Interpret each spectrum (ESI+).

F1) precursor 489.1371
69.0678:5
69.0717:4
117.0569:5
149.0235:52 C8H5O3+
157.0470:12 C5H10NaO4+
167.0353:4
171.0055:26
193.0505:6 C10H9O4+
217.0859:5 C13H13O3+
235.0968:34 C13H15O4+
255.0478:35 C9H12NaO7+
257.0788:100 C13H14NaO4+
258.0829:3
279.0865:4
283.0808:3
305.0641:4 C13H14NaO7+
351.1428:4
373.0888:13 C17H18NaO8+
373.1268:5 C18H22NaO7+
391.1360:35 C18H24NaO8+ (C4H2O3 lost)
391.1741:4
489.1361:95 C22H26NaO11+ precursor
What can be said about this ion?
Ion C22H26NaO11+, likely [M+Na]+ of C22H26O11; structure open. Confidence 0.83. Retention 864 s.

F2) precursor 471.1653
69.0698:6 C5H9+
149.0236:100 C8H5O3+
150.0270:7
191.0343:5 C10H7O4+
193.0499:25 C10H9O4+
199.0758:5 C13H11O2+
217.0863:25 C13H13O3+
261.1127:7 C15H17O4+
341.0663:27 C18H13O7+
342.0695:4
359.0770:4 C18H15O8+
385.0923:5 C20H17O8+ (C5H10O lost)
Best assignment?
Best ion formula, uncertain: C25H27O9+. Another ion of the same compound would help confirm this. Confidence 0.81. Retention 870 s.

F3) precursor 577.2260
149.0261:11
193.0498:4 C10H9O4+
207.0654:10 C11H11O4+
217.0862:9 C13H13O3+
225.0738:9 C9H14NaO5+
227.0528:10 C8H12NaO6+
255.0483:4
255.0843:11 C10H16NaO6+
257.0790:5 C13H14NaO4+
275.1274:5 C16H19O4+
277.0689:5 C12H14NaO6+
323.1479:14
351.1802:14 C19H27O6+
363.1418:58 C17H24NaO7+
364.1448:9
375.0718:8
375.1414:20 C18H24NaO7+
376.1443:4
393.1526:4 C18H26NaO8+
461.1422:100 C21H26NaO10+
462.1458:22
464.1280:5
491.1519:8 C22H28NaO11+ (C5H10O lost)
505.3352:46
506.3392:11
577.2271:80 C27H38NaO12+ precursor
What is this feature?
Ion C27H38NaO12+, likely [M+Na]+ of C27H38O12; structure open. Confidence 0.90. Retention 871 s.

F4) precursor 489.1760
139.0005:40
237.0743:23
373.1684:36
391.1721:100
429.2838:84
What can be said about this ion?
Composition C25H29O10+; not identified further. This scan alone may not settle the call. Retention 873 s.

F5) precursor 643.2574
195.0628:39 C8H12NaO4+
213.0732:17 C8H14NaO5+
281.0996:100 C12H18NaO6+
282.1028:8
299.1101:34 C12H20NaO7+
367.1363:64 C16H24NaO8+
368.1389:7
385.1470:26 C16H26NaO9+
453.1735:22 C20H30NaO10+
454.1767:3
471.1829:9 C20H32NaO11+
539.2097:6 C24H36NaO12+
557.2191:4
Identity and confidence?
Likely CC(O)CC(=O)OC(C)CC(=O)OC(C)CC(=O)OC(C)CC(=O)OC(C)CC(=O)OC(C)CC(=O)OC(C)CC(=O)O (C28H44O15, [M+Na]+). Confidence 0.80. Retention 875 s.
Chance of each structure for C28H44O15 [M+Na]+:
- 0.80 CC(O)CC(=O)OC(C)CC(=O)OC(C)CC(=O)OC(C)CC(=O)OC(C)CC(=O)OC(C)CC(=O)OC(C)CC(=O)O
- 0.20 other

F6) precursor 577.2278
129.0524:9 C4H10NaO3+
149.0235:13 C8H5O3+
193.0497:8 C10H9O4+
207.0652:7 C11H11O4+
217.0863:10 C13H13O3+
227.0529:100 C8H12NaO6+
228.0562:8
235.0970:5 C13H15O4+
255.0480:7 C9H12NaO7+
255.0854:9
257.0787:12 C13H14NaO4+
323.1487:12 C17H23O6+
325.1260:11 C14H22NaO7+
351.1803:16 C19H27O6+
373.1622:3
393.1180:4 C19H21O9+
461.1424:48 C21H26NaO10+
462.1459:10
505.3355:4
577.2313:50 C27H38NaO12+ precursor
Annotation?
Best ion formula, uncertain: C27H38NaO12+. This scan alone may not settle the call. Confidence 0.60. Retention 878 s.

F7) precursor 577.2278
129.0524:9 C4H10NaO3+
149.0236:7 C8H5O3+
193.0498:5 C10H9O4+
207.0658:4
217.0866:7 C13H13O3+
227.0531:100 C8H12NaO6+
228.0569:5
255.0484:3
255.0852:6
257.0785:6 C13H14NaO4+
323.1486:7 C17H23O6+
325.1262:15 C14H22NaO7+
351.1846:7
393.1168:10 C17H22NaO9+
461.1429:26 C21H26NaO10+
462.1469:4
491.1292:4
577.2319:39 C27H38NaO12+ precursor
Best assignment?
Ion C27H38NaO12+, likely [M+Na]+ of C27H38O12; structure open. This scan alone may not settle the call. Confidence 0.75. Retention 879 s.

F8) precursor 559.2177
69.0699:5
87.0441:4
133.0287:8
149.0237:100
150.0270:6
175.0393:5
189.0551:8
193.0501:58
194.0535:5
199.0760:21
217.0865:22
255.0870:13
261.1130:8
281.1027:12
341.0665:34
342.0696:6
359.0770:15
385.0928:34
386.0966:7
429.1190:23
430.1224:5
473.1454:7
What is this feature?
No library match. Formula candidates: C29H35O11+, score 0.87. If C29H35O11+: main product ions: 473.1454 C24H25O10+, 429.1190 C22H21O9+, 385.0928 C20H17O8+, 359.0770 C18H15O8+, 341.0665 C18H13O7+, 281.1027 C14H17O6+, 261.1130 C15H17O4+, 255.0870 C12H15O6+, 217.0865 C13H13O3+, 199.0760 C13H11O2+, 193.0501 C10H9O4+, 189.0551 C11H9O3+, 175.0393 C10H7O3+, 149.0237 C8H5O3+, 133.0287 C8H5O2+, 69.0699 C5H9+. Retention 881 s.

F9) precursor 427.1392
69.0698:11 C5H9+
149.0237:100 C8H5O3+
150.0271:6
193.0500:70 C10H9O4+
194.0535:4
199.0758:5 C13H11O2+
217.0864:37 C13H13O3+
218.0903:3
235.0970:4 C13H15O4+
261.1128:10 C15H17O4+
341.0664:56 C18H13O7+ (C5H10O lost)
342.0693:7
359.0770:53 C18H15O8+ (C5H8 lost)
360.0800:6
427.1396:36 C23H23O8+ precursor
What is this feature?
Ion C23H23O8+, likely [M+H]+ of C23H22O8; structure open. Confidence 0.82. Retention 890 s.

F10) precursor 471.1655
69.0699:6 C5H9+
149.0237:100 C8H5O3+
150.0270:8
193.0501:26 C10H9O4+
199.0759:4 C13H11O2+
217.0865:27 C13H13O3+
218.0899:4
261.1129:6 C15H17O4+
341.0666:28 C18H13O7+
342.0701:5
359.0771:7 C18H15O8+
385.0928:5 C20H17O8+ (C5H10O lost)
471.1660:3 C25H27O9+ precursor
Which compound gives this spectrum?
Best ion formula, uncertain: C25H27O9+. May be an in-source fragment. Confidence 0.65. Retention 892 s.

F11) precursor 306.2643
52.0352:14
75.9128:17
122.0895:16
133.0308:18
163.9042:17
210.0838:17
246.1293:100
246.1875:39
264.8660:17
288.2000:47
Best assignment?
Best ion formula, uncertain: C16H36NO4+. This scan alone may not settle the call. Retention 895 s.

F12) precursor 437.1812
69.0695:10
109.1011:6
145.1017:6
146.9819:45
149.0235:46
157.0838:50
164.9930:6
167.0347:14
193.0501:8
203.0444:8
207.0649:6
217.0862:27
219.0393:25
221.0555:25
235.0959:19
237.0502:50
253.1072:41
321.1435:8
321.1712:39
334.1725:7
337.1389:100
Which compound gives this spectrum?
Best ion formula, uncertain: C22H29O9+. This scan alone may not settle the call. Retention 895 s.

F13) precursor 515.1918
69.0697:4
149.0234:100 C8H5O3+
150.0268:4
193.0497:30 C10H9O4+
217.0860:23 C13H13O3+
261.1122:7 C15H17O4+
341.0658:10 C18H13O7+
359.0761:6 C18H15O8+
427.1390:5 C23H23O8+ (C4H8O2 lost)
What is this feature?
Best ion formula, uncertain: C27H31O10+. Confidence 0.57. Retention 896 s.

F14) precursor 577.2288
69.0699:6 C5H9+
149.0235:100 C8H5O3+
193.0498:64 C10H9O4+
199.0755:6 C13H11O2+
217.0862:38 C13H13O3+
255.0865:19 C12H15O6+
261.1125:13 C15H17O4+
279.1226:7 C15H19O5+
281.1027:7 C14H17O6+
323.1490:21 C17H23O6+
341.0659:24 C18H13O7+
359.0773:7 C18H15O8+
385.0923:16 C20H17O8+
427.1394:6 C23H23O8+
429.1190:4 C22H21O9+
471.1656:5 C25H27O9+
577.2267:4 C29H37O12+ precursor
Identity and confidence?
Ion C29H37O12+, likely [M+H]+ of C29H36O12; structure open. Confidence 0.74. Retention 897 s.

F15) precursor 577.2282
69.0699:5 C5H9+
103.0069:3
149.0235:100 C8H5O3+
193.0497:61 C10H9O4+
199.0760:6 C13H11O2+
217.0863:38 C13H13O3+
255.0489:12
255.0867:21 C12H15O6+
261.1123:14 C15H17O4+
277.0694:5
279.1236:6 C15H19O5+
281.1040:6
323.1494:24 C17H23O6+
327.8625:3
341.0666:19 C18H13O7+
359.0811:7
375.1471:6
385.0923:18 C20H17O8+
427.1462:6
429.1282:5
461.1556:5
471.1772:4
505.3497:6
What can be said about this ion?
Ion C29H37O12+, likely [M+H]+ of C29H36O12; structure open. Confidence 0.72. Retention 898 s.

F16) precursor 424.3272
57.0334:100 C3H5O+
59.0490:59 C3H7O+
69.0698:6 C5H9+
75.0439:6 C3H7O2+
81.0698:32 C6H9+
97.0646:20 C6H9O+
99.0803:51 C6H11O+
101.0961:14 C6H13O+
115.0754:96 C6H11O2+
117.0911:21 C6H13O2+
157.1224:84 C9H17O2+
215.1637:4 C12H23O3+
380.1161:3
Which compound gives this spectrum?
Tentatively C=CCOCC(C)OCC(C)OCC(C)OCC(C)OCC(C)OCC(C)O (C21H42O7, [M+NH4]+). Confidence 0.62. Retention 900 s.
Chance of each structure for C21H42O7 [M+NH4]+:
- 0.62 C=CCOCC(C)OCC(C)OCC(C)OCC(C)OCC(C)OCC(C)O
- 0.03 C=CCOC(C)COC(C)COC(C)COC(C)COC(C)COC(C)CO (in silico)
- 0.35 other

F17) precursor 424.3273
57.0334:100 C3H5O+
59.0490:70 C3H7O+
69.0699:8 C5H9+
75.0443:6 C3H7O2+
81.0699:31 C6H9+
97.0648:20 C6H9O+
99.0804:52 C6H11O+
101.0961:12 C6H13O+
115.0753:91 C6H11O2+
117.0909:26 C6H13O2+
157.1225:81 C9H17O2+
Which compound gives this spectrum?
Tentatively C=CCOCC(C)OCC(C)OCC(C)OCC(C)OCC(C)OCC(C)O (C21H42O7, [M+NH4]+). Confidence 0.62. Retention 901 s.
Chance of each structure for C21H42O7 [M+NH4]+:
- 0.62 C=CCOCC(C)OCC(C)OCC(C)OCC(C)OCC(C)OCC(C)O
- 0.03 C=CCOC(C)COC(C)COC(C)COC(C)COC(C)COC(C)CO (in silico)
- 0.35 other

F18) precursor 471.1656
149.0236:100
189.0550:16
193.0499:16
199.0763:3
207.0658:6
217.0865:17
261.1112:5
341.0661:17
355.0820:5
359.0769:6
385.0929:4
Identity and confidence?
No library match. Formula: undetermined. Retention 903 s.

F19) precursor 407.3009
57.0334:57 C3H5O+
59.0491:39 C3H7O+
75.0441:5 C3H7O2+
81.0698:14 C6H9+
97.0648:11 C6H9O+
99.0805:19 C6H11O+
115.0755:40 C6H11O2+
117.0910:8 C6H13O2+
143.0349:3
149.0237:38
157.1227:21 C9H17O2+
186.2217:5
193.0500:100
194.0533:10
207.0662:4
291.1223:7
What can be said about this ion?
Ion C21H43O7+, likely [M+H]+ of C21H42O7; structure open. Confidence 0.86. Retention 905 s.
Chance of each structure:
- 0.49 C=CCOCC(C)OCC(C)OCC(C)OCC(C)OCC(C)OCC(C)O as [M+H]+
- 0.04 PPG (7), CC(O)COC(C)COC(C)COC(C)COC(C)COC(C)COC(C)CO as [M+H-H2O]+
- 0.47 other

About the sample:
Source given for the study: environmental samples
Instrument: Q Exactive
Preparation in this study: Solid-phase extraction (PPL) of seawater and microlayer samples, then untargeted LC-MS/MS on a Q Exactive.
Material: total organic matter
Setting: seaspray mesocosm
Extract: solid-phase extraction (PPL)
Study: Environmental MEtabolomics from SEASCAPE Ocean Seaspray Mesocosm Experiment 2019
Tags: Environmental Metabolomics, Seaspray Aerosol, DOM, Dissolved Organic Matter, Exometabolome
